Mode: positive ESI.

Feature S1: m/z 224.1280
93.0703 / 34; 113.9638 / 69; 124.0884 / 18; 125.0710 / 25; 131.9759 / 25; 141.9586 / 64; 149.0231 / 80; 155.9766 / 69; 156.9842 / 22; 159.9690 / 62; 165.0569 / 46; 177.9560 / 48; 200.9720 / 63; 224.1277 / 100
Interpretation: Best ion formula, uncertain: C12H18NO3+. The call may need more than this one scan. Much of the strong signal is not assigned to this ion. Elutes at 4.0 min.

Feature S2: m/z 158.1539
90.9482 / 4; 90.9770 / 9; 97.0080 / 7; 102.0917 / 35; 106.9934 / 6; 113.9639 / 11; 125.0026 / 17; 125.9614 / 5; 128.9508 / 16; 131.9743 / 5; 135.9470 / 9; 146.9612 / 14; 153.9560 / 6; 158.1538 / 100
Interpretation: Best ion formula, uncertain: C9H20NO+. Elutes at 4.0 min.

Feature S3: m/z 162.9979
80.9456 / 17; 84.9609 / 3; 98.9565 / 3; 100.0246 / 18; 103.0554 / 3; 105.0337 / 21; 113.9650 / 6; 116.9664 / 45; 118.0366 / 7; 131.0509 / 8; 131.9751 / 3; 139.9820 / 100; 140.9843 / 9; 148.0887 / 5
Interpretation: Reads as inorganic or metal-containing ion. Confidence 0.80. Elutes at 4.1 min.

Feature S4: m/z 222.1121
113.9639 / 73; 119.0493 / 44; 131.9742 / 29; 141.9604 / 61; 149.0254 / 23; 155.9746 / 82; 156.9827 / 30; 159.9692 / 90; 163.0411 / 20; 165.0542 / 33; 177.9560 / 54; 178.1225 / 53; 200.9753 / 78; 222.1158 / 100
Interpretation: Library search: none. No formula scored well. Precursor loses CO2 to 178.1225. Elutes at 4.1 min.

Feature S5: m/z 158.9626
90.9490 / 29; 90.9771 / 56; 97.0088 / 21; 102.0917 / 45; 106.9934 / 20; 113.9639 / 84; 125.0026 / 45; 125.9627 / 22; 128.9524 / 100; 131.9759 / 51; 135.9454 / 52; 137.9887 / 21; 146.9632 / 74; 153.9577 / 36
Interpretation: Reads as inorganic or metal-containing ion. Confidence 0.80. Elutes at 4.2 min.

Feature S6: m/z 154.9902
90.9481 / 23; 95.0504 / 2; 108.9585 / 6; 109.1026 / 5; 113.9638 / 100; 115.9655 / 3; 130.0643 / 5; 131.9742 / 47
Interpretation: Reads as inorganic or metal-containing ion. Confidence 0.80. Elutes at 4.2 min.

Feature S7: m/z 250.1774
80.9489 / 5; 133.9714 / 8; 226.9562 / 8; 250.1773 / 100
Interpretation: Composition C13H25NNaO2+; not identified further. This ion alone may not settle the call. Elutes at 4.3 min.

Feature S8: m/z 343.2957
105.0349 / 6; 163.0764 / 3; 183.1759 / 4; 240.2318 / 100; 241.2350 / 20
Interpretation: Composition C19H39N2O3+; not identified further. A better scan would help confirm this. Elutes at 4.3 min.

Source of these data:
Source given for the study: drinking fountain
Instrument: Q Exactive
Preparation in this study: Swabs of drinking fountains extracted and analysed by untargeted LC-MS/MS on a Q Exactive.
Setting: public drinking fountain
Material: drinking fountain swab
Dataset: Wide MS Course Human Habitat Group 5
Keywords: Metabolomics, Meta-metabolimcs
